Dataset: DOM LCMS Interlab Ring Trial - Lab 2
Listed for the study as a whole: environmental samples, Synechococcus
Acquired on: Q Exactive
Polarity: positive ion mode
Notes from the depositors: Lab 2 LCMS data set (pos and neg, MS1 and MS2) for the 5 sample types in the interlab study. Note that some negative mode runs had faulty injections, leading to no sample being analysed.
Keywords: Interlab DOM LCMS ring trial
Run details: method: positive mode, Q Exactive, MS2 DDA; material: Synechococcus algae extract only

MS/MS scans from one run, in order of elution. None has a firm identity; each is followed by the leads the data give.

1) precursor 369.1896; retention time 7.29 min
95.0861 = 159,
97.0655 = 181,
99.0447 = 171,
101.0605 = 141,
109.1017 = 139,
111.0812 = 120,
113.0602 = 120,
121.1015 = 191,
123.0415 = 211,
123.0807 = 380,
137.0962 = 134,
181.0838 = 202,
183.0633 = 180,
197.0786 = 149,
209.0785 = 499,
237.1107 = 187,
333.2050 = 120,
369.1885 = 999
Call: Ion C17H30NaO7+, likely [M+Na]+ of C17H30O7; structure open. Confidence 0.77.

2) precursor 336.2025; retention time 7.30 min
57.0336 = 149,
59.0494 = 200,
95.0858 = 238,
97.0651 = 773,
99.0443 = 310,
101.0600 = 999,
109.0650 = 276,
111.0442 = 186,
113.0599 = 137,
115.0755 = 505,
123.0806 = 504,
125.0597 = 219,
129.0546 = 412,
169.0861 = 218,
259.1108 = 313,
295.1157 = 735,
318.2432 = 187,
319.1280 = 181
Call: Ion C15H30NO7+, likely [M+NH4]+ of C15H26O7; structure open. Confidence 0.86.

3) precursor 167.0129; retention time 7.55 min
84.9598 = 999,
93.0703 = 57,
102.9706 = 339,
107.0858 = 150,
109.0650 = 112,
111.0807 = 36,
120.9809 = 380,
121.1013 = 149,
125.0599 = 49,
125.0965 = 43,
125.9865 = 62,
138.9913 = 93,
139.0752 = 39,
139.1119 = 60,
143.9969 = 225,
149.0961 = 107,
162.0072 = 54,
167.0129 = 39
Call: Likely inorganic or metal-containing ion. Confidence 0.80.

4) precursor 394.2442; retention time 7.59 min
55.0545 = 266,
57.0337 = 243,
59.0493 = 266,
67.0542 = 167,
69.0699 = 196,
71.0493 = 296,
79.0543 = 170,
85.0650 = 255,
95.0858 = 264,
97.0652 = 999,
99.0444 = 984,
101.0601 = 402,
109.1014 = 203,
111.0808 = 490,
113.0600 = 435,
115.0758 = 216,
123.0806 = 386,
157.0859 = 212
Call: Fragment formulas: 113.0600 C6H9O2+, 111.0808 C7H11O+, 101.0601 C5H9O2+, 99.0444 C5H7O2+, 97.0652 C6H9O+, 71.0493 C4H7O+. Ion C18H36NO8+, likely [M+NH4]+ of C18H32O8; structure open. Confidence 0.80.

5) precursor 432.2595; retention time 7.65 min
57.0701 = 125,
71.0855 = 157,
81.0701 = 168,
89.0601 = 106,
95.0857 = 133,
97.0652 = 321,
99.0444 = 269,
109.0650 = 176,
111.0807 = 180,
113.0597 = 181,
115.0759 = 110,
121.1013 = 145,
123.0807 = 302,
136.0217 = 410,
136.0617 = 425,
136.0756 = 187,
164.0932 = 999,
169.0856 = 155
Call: Best ion formula, uncertain: C21H38NO8+. A better scan would help confirm this. Confidence 0.72.

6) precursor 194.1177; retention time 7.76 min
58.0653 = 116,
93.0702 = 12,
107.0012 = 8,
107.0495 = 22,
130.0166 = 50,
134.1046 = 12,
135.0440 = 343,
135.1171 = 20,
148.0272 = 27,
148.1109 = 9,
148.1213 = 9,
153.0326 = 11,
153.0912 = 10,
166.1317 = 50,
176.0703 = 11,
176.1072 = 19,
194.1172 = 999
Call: [M]+ of C11H16NO2; a weak lead is (4-carboxyphenyl)methyl-trimethylazanium, C[N+](C)(C)Cc1ccc(C(=O)O)cc1 or something close to it. Confidence 0.51.
Structure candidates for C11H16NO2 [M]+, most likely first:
  (4-carboxyphenyl)methyl-trimethylazanium, C[N+](C)(C)Cc1ccc(C(=O)O)cc1 0.33
  (3-carboxyphenyl)methyl-trimethylazanium, C[N+](C)(C)Cc1cccc(C(=O)O)c1 0.06
  none of these 0.61

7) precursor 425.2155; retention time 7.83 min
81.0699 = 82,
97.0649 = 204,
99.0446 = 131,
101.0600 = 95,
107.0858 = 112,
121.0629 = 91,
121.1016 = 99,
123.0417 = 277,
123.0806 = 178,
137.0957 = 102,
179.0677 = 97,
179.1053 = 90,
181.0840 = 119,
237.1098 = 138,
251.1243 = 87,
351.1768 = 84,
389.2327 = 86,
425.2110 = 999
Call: Formula candidates: C20H34NaO8+ (score 0.20, explains 87%). By mass alone: 107.0858 C8H11+, 101.0600 C5H9O2+, 99.0446 C5H7O2+, 97.0649 C6H9O+, 81.0699 C6H9+.

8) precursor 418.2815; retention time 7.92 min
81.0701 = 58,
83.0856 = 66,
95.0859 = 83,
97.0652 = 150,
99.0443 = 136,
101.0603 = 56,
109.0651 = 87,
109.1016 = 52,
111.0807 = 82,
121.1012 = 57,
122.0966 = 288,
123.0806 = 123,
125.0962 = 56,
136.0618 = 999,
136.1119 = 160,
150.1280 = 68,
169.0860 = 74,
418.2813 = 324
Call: Best ion formula, uncertain: C22H36N5O3+. A better scan would help confirm this. Confidence 0.73.

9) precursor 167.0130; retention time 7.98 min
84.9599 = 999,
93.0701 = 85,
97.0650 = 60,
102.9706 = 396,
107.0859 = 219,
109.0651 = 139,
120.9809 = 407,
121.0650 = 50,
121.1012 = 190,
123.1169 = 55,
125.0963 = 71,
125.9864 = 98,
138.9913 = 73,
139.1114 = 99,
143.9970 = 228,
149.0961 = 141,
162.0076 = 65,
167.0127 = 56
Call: Likely inorganic or metal-containing ion. Confidence 0.80.

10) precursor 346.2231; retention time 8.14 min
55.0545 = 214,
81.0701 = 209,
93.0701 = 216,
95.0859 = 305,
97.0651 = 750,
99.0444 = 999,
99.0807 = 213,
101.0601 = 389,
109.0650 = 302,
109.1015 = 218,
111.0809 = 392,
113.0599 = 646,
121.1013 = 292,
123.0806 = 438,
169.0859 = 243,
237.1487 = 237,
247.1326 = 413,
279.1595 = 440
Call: Fragment formulas: 279.1595 C16H23O4+, 113.0599 C6H9O2+, 99.0444 C5H7O2+, 97.0651 C6H9O+. Ion C17H32NO6+, likely [M+NH4]+ of C17H28O6; structure open. Confidence 0.84.

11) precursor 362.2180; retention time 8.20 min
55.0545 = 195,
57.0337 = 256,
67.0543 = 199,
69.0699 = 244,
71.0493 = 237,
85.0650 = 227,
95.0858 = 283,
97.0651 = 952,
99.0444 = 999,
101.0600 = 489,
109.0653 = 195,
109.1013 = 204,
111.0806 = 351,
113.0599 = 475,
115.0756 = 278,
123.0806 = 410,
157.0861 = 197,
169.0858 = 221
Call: Peaks explained: 99.0444 C5H7O2+, 97.0651 C6H9O+. Ion C17H32NO7+, likely [M+NH4]+ of C17H28O7; structure open. Confidence 0.79.
Structure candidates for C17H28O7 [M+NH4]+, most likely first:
  Monic acid A, CC(=CC(=O)O)CC1OCC(CC2OC2C(C)C(C)O)C(O)C1O 0.29
  CC(=CC(=O)O)C(O)C1OCC(CC=CC(C)C(C)O)C(O)C1O 0.10
  CC=C(C(=O)O)C1OCC(CC2OC2C(C)C(C)O)C(O)C1(C)O 0.03
  none of these 0.58

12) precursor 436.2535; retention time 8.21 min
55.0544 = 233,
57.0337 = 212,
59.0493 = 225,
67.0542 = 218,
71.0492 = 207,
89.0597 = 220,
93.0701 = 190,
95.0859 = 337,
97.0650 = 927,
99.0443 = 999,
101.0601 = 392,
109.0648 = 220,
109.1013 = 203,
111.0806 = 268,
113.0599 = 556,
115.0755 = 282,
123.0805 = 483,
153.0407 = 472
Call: Assigned ions: 115.0755 C6H11O2+, 113.0599 C6H9O2+, 101.0601 C5H9O2+, 99.0443 C5H7O2+, 97.0650 C6H9O+, 95.0859 C7H11+. Ion C20H38NO9+, likely [M+NH4]+ of C20H34O9; structure open. Confidence 0.84.

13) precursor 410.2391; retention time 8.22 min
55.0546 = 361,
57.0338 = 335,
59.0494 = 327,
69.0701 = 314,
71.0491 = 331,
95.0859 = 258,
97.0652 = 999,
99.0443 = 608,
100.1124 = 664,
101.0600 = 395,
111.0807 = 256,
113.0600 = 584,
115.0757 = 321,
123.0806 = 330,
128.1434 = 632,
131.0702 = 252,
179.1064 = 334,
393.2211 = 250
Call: Best ion formula, uncertain: C18H36NO9+. Confidence 0.54.

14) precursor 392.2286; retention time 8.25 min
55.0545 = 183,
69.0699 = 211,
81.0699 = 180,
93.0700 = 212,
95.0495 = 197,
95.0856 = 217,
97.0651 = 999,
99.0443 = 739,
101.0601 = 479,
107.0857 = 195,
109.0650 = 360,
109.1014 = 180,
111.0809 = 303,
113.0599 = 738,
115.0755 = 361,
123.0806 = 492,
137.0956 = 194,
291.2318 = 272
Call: Fragment formulas: 99.0443 C5H7O2+, 97.0651 C6H9O+. Best ion formula, uncertain: C18H34NO8+. Confidence 0.64.

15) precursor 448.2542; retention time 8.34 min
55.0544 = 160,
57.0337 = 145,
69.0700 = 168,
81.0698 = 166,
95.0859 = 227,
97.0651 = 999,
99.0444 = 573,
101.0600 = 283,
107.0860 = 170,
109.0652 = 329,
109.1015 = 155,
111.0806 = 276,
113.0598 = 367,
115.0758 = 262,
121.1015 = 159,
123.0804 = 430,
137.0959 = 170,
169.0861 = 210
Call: Formula candidates: C21H38NO9+ (score 0.79, explains 100%). The first would be C21H34O9 as [M+NH4]+. By mass alone: 113.0598 C6H9O2+, 109.0652 C7H9O+, 101.0600 C5H9O2+, 99.0444 C5H7O2+, 97.0651 C6H9O+.

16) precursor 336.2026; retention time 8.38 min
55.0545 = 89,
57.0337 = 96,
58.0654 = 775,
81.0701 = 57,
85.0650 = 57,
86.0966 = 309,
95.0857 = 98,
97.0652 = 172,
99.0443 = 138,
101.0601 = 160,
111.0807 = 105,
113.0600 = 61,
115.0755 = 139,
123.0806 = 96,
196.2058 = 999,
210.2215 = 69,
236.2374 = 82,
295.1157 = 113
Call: Best ion formula, uncertain: C15H30NO7+. Confidence 0.88.

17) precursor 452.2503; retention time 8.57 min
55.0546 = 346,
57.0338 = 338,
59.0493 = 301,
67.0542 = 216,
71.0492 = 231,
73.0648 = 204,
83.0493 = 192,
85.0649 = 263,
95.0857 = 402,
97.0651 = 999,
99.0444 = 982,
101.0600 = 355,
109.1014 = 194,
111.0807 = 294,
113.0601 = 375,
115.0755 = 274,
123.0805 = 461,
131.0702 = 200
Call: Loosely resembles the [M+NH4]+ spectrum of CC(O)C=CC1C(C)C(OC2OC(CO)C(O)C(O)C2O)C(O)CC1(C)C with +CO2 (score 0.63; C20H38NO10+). Formula candidates: C20H38NO10+ (score 0.85, explains 100%). The first would be C20H34O10 as [M+NH4]+. Under C20H38NO10+: fragment formulas: 113.0601 C6H9O2+, 99.0444 C5H7O2+, 97.0651 C6H9O+, 95.0857 C7H11+.

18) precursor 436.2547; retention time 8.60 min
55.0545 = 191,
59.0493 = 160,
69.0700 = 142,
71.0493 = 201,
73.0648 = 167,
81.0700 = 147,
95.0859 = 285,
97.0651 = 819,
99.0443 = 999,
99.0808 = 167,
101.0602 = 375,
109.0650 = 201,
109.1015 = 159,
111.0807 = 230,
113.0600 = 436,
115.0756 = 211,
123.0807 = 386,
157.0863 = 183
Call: Main product ions: 113.0600 C6H9O2+, 111.0807 C7H11O+, 101.0602 C5H9O2+, 99.0443 C5H7O2+, 97.0651 C6H9O+, 95.0859 C7H11+. Ion C20H38NO9+, likely [M+NH4]+ of C20H34O9; structure open. Confidence 0.85.

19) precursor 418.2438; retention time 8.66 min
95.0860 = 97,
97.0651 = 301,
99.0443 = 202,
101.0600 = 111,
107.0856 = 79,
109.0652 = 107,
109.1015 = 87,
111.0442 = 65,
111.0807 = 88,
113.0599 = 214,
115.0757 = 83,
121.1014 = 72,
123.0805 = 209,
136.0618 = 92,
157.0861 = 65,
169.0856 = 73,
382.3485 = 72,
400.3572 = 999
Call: Best ion formula, uncertain: C20H36NO8+. Confidence 0.80.

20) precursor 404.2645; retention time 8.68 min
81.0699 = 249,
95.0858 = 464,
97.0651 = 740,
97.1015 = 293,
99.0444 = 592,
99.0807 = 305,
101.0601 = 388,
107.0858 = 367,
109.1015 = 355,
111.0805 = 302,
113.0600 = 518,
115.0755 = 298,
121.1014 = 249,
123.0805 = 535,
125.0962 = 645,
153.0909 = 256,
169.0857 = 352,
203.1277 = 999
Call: Ion C20H38NO7+, likely [M+NH4]+ of C20H34O7; structure open. Confidence 0.86.

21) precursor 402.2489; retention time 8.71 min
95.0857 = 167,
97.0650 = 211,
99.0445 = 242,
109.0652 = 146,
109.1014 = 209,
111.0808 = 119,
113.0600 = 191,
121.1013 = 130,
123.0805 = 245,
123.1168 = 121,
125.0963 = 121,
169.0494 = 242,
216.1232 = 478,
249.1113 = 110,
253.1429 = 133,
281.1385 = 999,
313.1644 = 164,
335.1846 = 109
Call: Best ion formula, uncertain: C20H36NO7+. A better scan would help confirm this. Confidence 0.89.

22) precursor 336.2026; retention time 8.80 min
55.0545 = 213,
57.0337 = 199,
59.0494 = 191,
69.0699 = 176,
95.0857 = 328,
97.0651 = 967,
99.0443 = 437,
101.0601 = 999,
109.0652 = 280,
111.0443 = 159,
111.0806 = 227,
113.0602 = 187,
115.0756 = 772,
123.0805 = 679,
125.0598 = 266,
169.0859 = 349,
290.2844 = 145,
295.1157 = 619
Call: Ion C15H30NO7+, likely [M+NH4]+ of C15H26O7; structure open. Confidence 0.89.

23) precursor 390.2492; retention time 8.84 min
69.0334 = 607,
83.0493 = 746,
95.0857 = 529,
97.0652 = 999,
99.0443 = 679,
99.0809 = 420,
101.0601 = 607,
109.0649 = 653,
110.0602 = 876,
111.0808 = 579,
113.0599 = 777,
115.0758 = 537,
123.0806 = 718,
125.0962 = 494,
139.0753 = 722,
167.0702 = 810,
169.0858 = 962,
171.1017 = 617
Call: Best ion formula, uncertain: C19H36NO7+. Confidence 0.81.

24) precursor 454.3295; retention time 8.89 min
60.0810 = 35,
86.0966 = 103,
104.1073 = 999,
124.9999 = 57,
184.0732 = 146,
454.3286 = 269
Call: Assigned ions: 184.0732 C5H15NO4P+, 104.1073 C5H14NO+, 86.0966 C5H12N+. Probably LPC O-14:0, C22H48NO6P, as [M+H]+. Confidence 0.81.

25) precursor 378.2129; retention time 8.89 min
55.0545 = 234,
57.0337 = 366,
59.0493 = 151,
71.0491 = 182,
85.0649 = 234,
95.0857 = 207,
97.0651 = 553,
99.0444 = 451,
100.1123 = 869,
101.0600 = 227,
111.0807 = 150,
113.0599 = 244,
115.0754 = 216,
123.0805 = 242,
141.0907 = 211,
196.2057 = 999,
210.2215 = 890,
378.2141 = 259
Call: Best ion formula, uncertain: C17H32NO8+. A better scan would help confirm this. Confidence 0.87.
